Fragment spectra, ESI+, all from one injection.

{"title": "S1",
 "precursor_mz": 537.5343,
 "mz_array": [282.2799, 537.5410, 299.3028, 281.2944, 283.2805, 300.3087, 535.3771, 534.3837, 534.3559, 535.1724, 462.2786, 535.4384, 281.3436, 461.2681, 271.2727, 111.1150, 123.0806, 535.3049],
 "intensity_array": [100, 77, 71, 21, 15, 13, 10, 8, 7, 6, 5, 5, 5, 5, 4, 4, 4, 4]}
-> Ranked ion formulas (unconfirmed): C34H69N2O2+ 0.40. Eluted at 358 s.

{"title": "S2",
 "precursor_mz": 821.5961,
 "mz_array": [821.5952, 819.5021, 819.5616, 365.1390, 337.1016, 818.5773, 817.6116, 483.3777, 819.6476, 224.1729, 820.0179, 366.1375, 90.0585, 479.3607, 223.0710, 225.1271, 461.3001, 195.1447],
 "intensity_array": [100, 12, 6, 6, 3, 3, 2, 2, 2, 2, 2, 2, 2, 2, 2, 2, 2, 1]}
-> Composition C42H86NaO13+; not identified further. Another ion of the same compound would help confirm this. Eluted at 359 s.

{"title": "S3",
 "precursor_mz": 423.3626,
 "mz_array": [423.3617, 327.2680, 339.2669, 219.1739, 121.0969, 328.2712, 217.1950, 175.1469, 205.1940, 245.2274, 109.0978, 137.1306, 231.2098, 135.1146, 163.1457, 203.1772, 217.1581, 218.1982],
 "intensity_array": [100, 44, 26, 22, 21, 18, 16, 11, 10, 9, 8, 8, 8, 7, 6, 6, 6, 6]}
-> Ion C30H47O+, likely [M+H]+ of C30H46O; structure open. Eluted at 360 s.
Assigned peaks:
  135.1146: C10H15+
  137.1306: C10H17+
  163.1457: C12H19+
  175.1469: C13H19+
  203.1772: C15H23+
  205.1940: C15H25+
  217.1581: C15H21O+
  217.1950: C16H25+
  219.1739: C15H23O+
  231.2098: C17H27+
  245.2274: C18H29+
  327.2680: C23H35O+
  339.2669: C24H35O+
  423.3617: C30H47O+ precursor

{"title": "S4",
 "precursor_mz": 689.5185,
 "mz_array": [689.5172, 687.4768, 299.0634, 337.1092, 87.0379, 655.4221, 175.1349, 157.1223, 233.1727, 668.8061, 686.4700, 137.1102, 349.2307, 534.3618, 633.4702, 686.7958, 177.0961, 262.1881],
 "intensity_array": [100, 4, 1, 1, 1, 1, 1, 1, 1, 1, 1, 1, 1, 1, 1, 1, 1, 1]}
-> Tentative composition C36H74NaO10+. Another ion of the same compound would help confirm this. Eluted at 361 s.

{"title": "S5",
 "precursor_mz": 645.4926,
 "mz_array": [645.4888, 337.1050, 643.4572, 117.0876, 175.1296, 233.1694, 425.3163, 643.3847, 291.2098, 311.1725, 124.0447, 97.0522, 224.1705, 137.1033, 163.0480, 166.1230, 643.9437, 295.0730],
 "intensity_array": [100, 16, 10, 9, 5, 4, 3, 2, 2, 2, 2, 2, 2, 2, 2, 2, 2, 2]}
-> Composition C34H70NaO9+; not identified further. Another ion of the same compound would help confirm this. Eluted at 364 s.

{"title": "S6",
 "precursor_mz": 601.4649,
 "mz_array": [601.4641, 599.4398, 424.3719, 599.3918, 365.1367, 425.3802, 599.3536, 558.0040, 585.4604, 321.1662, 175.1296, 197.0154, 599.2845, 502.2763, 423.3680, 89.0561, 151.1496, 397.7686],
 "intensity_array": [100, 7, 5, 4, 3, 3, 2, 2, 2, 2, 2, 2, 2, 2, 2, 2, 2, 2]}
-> Composition C32H66NaO8+; not identified further. Another ion of the same compound would help confirm this. Eluted at 364 s.

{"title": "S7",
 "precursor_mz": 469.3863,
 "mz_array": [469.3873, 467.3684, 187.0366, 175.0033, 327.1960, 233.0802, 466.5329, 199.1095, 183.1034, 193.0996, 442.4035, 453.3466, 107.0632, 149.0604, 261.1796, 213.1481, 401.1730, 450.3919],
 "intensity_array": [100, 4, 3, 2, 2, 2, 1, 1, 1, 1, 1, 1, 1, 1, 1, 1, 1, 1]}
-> Tentative composition C26H54NaO5+. Another ion of the same compound would help confirm this. Eluted at 367 s.

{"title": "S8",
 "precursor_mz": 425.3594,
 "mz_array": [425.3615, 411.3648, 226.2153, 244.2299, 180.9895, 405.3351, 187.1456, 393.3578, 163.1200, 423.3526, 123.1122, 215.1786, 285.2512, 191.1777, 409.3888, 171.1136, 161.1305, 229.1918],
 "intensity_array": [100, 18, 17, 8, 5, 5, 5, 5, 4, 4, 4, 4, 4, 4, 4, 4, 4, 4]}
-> Composition C24H50NaO4+; not identified further. Another ion of the same compound would help confirm this. Eluted at 368 s.

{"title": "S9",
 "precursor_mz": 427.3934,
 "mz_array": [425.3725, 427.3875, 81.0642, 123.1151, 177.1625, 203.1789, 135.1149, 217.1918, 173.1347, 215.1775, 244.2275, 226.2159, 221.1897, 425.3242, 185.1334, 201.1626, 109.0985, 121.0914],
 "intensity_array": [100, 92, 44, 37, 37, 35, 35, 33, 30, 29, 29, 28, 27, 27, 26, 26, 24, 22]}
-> Tentative composition C30H51O+. Eluted at 368 s.

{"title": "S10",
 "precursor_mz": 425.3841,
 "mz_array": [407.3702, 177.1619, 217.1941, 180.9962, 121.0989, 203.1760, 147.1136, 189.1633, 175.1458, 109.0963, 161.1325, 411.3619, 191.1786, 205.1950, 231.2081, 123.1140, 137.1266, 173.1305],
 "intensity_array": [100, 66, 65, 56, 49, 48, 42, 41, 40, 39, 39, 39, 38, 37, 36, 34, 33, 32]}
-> Precursor loses H2O to 407.3702. Fragments with one fitting formula: 161.1325 C12H17+. Ranked ion formulas (unconfirmed): C24H49N4O2+ 0.31. Eluted at 369 s.

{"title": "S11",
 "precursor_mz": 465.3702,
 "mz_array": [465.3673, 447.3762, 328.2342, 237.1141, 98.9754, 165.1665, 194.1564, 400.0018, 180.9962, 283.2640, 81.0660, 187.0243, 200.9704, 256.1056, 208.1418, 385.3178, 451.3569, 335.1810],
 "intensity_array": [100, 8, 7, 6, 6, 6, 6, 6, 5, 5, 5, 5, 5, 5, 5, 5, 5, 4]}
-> Composition C30H50NaO2+; not identified further. Another ion of the same compound would help confirm this. Eluted at 369 s.

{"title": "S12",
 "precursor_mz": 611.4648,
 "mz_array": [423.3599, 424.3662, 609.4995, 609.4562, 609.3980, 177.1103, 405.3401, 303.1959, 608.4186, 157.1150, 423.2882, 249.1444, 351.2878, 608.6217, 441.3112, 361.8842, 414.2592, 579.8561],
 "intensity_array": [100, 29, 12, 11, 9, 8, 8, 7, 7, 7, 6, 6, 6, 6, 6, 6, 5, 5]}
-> Ion C39H63O5+, likely [M+H]+ of C39H62O5; structure open. Class: Prenol lipids. This scan alone may not settle the call. Eluted at 374 s.
Assigned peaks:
  303.1959: C19H27O3+
  351.2878: C22H39O3+
  423.2882: C28H39O3+
  423.3599: C30H47O+

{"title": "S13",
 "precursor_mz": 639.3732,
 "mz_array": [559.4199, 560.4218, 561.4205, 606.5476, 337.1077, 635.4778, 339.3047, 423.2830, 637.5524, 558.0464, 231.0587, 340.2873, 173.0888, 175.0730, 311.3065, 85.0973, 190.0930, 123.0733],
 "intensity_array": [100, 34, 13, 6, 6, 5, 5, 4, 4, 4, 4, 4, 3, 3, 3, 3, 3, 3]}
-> Ion C29H60NaO11S+, likely [M+Na]+ of C29H60O11S; structure open. This scan alone may not settle the call. Eluted at 376 s.
Assigned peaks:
  559.4199: C29H60NaO8+
Chance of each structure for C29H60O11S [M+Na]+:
  CCCCCCCCCCCCCCCOCCOCCOCCOCCOCCOCCOCCOS(=O)(=O)O (in silico), p=0.14
  none of these, p=0.86

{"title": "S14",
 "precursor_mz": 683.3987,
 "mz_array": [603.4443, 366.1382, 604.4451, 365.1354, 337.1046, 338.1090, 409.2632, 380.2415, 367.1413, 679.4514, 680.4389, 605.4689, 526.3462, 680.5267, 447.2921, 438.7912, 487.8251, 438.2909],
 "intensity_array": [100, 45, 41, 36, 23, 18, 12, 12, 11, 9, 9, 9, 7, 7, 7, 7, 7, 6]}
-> Tentative composition C31H64NaO12S+. This scan alone may not settle the call. Eluted at 376 s.

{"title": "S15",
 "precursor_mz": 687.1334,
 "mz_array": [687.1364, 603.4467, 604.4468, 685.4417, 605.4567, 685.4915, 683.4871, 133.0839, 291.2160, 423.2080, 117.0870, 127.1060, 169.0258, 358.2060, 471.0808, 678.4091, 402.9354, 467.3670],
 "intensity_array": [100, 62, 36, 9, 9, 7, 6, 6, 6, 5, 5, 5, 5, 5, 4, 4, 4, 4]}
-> Unknown. Eluted at 378 s.

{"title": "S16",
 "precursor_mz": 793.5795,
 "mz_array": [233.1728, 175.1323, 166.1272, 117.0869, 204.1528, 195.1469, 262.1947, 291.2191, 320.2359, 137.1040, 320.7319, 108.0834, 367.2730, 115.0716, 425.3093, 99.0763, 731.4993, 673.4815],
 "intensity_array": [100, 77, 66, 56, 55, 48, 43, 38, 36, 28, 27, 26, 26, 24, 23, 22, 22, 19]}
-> Tentative composition C44H83NaO8P+. Another ion of the same compound would help confirm this. Eluted at 380 s.

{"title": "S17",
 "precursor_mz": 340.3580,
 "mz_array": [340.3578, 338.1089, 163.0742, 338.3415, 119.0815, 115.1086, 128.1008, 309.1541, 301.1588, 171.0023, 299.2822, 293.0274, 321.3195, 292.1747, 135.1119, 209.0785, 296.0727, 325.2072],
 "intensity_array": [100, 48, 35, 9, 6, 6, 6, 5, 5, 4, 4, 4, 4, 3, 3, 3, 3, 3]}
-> Tentative composition C22H46NO+. This scan alone may not settle the call. Eluted at 380 s.

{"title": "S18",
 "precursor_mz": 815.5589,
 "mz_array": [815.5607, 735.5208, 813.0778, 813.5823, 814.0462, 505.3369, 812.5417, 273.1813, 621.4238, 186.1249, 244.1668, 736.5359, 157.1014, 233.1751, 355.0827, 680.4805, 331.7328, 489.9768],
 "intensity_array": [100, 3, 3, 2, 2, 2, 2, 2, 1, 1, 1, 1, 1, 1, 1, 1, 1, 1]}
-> Tentative composition C46H81NaO8P+. Another ion of the same compound would help confirm this. Eluted at 381 s.
Assigned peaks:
  157.1014: C12H13+
  233.1751: C12H25O4+
  815.5607: C46H81NaO8P+ precursor

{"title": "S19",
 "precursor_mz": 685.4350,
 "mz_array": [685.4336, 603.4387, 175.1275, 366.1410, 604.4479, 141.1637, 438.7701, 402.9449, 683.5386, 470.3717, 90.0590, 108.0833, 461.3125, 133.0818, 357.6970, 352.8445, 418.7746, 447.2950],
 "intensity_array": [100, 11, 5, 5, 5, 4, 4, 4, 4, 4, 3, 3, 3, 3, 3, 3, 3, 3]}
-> Composition C42H63NaO4P+; not identified further. Another ion of the same compound would help confirm this. Eluted at 382 s.

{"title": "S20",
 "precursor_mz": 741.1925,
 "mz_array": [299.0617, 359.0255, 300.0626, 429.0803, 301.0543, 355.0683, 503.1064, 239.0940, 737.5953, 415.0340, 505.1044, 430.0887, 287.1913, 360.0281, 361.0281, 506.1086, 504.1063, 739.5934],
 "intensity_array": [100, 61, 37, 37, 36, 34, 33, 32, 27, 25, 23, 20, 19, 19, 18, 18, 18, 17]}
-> Likely siloxane background ion. This scan alone may not settle the call. Eluted at 386 s.

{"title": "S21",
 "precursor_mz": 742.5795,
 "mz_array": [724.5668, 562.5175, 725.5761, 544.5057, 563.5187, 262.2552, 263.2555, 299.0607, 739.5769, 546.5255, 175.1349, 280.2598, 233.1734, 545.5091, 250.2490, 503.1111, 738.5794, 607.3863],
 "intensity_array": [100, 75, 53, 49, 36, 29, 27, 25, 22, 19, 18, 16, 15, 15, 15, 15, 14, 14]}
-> Ion C42H80NO9+, likely [M+H]+ of C42H79NO9; structure open. Eluted at 387 s.
Assigned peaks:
  233.1734: C12H25O4+
  280.2598: C18H34NO+
  544.5057: C36H66NO2+
  546.5255: C36H68NO2+
  562.5175: C36H68NO3+
  724.5668: C42H78NO8+

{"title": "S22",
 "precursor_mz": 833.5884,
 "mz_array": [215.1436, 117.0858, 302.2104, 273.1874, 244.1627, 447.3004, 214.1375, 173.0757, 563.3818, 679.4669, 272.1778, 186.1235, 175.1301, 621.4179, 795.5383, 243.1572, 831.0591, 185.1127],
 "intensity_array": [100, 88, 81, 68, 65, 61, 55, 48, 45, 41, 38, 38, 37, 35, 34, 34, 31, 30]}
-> Tentatively the lipid PC 40:7 (C48H82NO8P, [M+H]+). What was isolated is the M+1 isotope of that ion. Eluted at 389 s.

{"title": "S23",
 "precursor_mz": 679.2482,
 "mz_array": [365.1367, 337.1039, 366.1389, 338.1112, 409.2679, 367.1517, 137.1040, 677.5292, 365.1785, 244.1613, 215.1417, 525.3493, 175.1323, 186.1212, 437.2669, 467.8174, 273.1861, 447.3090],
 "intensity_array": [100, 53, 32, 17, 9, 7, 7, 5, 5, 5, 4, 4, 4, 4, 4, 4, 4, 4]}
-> No annotation. Eluted at 389 s.

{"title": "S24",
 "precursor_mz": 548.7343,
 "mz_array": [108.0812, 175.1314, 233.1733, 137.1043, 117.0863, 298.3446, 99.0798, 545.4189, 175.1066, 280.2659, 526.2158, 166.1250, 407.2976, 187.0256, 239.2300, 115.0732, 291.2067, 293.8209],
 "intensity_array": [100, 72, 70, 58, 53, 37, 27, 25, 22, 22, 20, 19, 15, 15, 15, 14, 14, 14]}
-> Fragments with one fitting formula: 108.0812 C7H10N+. Eluted at 391 s.

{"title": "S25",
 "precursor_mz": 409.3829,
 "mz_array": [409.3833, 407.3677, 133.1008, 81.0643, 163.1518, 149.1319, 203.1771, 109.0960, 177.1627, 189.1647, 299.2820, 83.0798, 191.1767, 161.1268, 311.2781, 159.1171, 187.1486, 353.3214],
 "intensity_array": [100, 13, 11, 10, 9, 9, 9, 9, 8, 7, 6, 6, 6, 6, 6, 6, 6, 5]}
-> Tentative composition C30H49+. This scan alone may not settle the call. Eluted at 394 s.

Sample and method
Source: Homo sapiens
Acquired on: maXis
Clinical group: healthy
Material: skin
Title: DrugMetabolism
Tags: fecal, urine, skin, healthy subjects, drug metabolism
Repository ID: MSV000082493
